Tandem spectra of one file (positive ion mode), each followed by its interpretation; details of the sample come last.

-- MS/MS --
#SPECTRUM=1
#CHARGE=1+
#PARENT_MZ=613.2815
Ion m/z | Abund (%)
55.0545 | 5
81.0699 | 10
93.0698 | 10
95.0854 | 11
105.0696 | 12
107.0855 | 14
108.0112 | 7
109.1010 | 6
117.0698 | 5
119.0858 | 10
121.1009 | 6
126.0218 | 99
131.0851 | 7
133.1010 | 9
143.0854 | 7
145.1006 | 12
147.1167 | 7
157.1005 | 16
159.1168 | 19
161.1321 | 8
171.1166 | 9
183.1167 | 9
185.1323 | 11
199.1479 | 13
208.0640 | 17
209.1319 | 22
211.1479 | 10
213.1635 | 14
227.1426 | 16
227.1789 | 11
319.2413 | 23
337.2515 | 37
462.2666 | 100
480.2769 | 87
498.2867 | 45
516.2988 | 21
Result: Assigned ions: 516.2988 C26H46NO7S+, 126.0218 C2H8NO3S+. Ion formula C26H49N2O10S2+; adduct and structure open. Class: Steroids and steroid derivatives. Confidence 0.97. Retention time: 4.8 min.

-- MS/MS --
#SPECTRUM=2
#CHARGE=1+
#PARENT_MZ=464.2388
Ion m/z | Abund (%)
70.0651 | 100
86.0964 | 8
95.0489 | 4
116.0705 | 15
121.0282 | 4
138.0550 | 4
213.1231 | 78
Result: Ranked ion formulas (unconfirmed): C23H34N3O7+, score 0.71. If right, neutral C23H33N3O7, [M+H]+. Assuming C23H34N3O7+: fragment formulas: 213.1231 C10H17N2O3+, 116.0705 C5H10NO2+, 70.0651 C4H8N+. Retention time: 4.8 min.

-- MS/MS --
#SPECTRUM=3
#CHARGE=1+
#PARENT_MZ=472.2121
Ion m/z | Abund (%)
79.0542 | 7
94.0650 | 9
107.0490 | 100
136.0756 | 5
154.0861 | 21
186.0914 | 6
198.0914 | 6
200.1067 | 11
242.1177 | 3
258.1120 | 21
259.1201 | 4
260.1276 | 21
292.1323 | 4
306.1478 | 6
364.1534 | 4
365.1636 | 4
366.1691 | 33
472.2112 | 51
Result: Ranked ion formulas (unconfirmed): C29H30NO5+, score 0.85. If right, neutral C29H29NO5, [M+H]+. Assuming C29H30NO5+: assigned ions: 366.1691 C22H24NO4+, 154.0861 C8H12NO2+, 107.0490 C7H7O+. Retention time: 4.8 min.

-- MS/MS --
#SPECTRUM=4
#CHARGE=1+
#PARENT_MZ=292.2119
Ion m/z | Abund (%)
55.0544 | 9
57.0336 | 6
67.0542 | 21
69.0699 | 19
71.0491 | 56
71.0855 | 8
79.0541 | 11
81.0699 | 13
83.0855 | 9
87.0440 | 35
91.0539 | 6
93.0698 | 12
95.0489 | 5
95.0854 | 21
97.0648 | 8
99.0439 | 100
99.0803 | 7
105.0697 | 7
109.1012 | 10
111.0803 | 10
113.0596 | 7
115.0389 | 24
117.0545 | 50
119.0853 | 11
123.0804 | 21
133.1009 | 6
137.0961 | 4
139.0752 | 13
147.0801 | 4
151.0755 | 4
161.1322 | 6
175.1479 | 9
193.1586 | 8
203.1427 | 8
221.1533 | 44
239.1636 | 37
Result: Tentatively the lipid FA 14:1;O3 (C14H26O5, [M+NH4]+). Confidence 0.72. Retention time: 4.8 min.

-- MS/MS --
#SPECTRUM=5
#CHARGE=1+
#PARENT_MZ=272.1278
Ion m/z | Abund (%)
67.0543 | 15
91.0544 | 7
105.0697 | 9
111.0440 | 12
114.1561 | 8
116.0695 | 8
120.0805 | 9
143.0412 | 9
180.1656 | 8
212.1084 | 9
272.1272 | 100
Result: Fragments: 120.0805 C8H10N+, 111.0440 C6H7O2+, 105.0697 C8H9+, 67.0543 C5H7+. Best ion formula, uncertain: C16H18NO3+. Confidence 0.81. Retention time: 4.8 min.
Possible structures for C16H17NO3 [M+H]+ (probability): 0.10 C=CCC(=CC(=O)Nc1ccc(C=C)cc1)C(=O)OC; 0.90 none of these

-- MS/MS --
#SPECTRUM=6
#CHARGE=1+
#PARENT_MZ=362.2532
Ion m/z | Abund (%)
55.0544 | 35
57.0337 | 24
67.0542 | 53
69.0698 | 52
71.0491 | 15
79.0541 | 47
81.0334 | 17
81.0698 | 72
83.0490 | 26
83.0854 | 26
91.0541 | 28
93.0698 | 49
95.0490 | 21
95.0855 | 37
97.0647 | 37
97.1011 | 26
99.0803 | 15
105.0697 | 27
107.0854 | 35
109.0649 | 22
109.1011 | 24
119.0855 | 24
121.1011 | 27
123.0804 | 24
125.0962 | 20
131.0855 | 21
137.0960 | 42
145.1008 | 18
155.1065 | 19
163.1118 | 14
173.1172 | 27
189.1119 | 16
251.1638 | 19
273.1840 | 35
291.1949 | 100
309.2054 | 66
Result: [M+NH4]+ of C18H32O6; a weak lead is delta14-9-PhytoF, CCC(O)C=CC(O)C1CC(O)C(CCCCCCCC(=O)O)O1 or something close to it. Confidence 0.53. Retention time: 4.9 min.
Possible structures for C18H32O6 [M+NH4]+ (probability): 0.12 delta14-10-PhytoF, CCC(O)C=CC1OC(C(O)CCCCCCCC(=O)O)CC1O; 0.06 delta14-9-PhytoF, CCC(O)C=CC(O)C1CC(O)C(CCCCCCCC(=O)O)O1; 0.06 FA 18:2+4O, CCC(O)C1CC(O)C(C=CC(O)CCCCCCCC(=O)O)O1; 0.05 delta10-13-PhytoF, CCC1OC(C(O)C=CC(O)CCCCCCCC(=O)O)CC1O; 0.71 none of these

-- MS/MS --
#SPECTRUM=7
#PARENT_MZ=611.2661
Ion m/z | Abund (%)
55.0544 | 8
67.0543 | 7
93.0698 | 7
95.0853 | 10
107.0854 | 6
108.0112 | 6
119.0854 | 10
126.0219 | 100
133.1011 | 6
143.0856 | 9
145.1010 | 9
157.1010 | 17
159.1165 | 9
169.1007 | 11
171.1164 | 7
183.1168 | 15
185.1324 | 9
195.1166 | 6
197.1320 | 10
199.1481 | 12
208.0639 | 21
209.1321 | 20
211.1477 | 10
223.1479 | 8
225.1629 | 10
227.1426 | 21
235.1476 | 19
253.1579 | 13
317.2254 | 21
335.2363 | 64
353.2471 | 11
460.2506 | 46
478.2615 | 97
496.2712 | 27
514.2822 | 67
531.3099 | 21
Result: Mass differences fit SO3 to 531.3099. Fragments: 531.3099 C26H47N2O7S+, 514.2822 C26H44NO7S+, 227.1426 C16H19O+, 208.0639 C7H14NO4S+, 157.1010 C12H13+, 126.0219 C2H8NO3S+. C26H47N2O10S2+; most likely C26H43NO10S2 as [M+NH4]+. No structure assigned. Confidence 0.85. Retention time: 4.9 min.
Possible structures for C26H43NO10S2 [M+NH4]+ (probability): 0.06 CC(CCC(=O)NCCS(=O)(=O)O)C1CCC2C3C(=O)CC4CC(OS(=O)(=O)O)CCC4(C)C3CC(O)C12C (in silico); 0.04 CC(CCC(=O)NCCS(=O)(=O)O)C1CCC2C3C(OS(=O)(=O)O)CC4CC(=O)CCC4(C)C3CC(O)C12C (in silico); 0.90 none of these

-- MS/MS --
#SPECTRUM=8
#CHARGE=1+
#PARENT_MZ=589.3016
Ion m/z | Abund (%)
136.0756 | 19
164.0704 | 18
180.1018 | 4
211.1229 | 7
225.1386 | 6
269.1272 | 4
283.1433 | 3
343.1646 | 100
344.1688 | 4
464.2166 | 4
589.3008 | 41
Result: [M+H]+ of C33H40N4O6; best candidate, uncertain: C=CC1=C(C)C(CC2=NC(=Cc3[nH]c(CC4NC(=O)C(C)=C4CC)c(C)c3CCC(=O)O)C(CCC(=O)O)=C2C)NC1=O. Class: Tetrapyrroles and derivatives. Confidence 0.64. Retention time: 4.9 min.
Possible structures for C33H40N4O6 [M+H]+ (probability): 0.64 C=CC1=C(C)C(CC2=NC(=Cc3[nH]c(CC4NC(=O)C(C)=C4CC)c(C)c3CCC(=O)O)C(CCC(=O)O)=C2C)NC1=O; 0.36 none of these

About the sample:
Organism: Mus musculus
Mass spectrometer: Q Exactive
Project: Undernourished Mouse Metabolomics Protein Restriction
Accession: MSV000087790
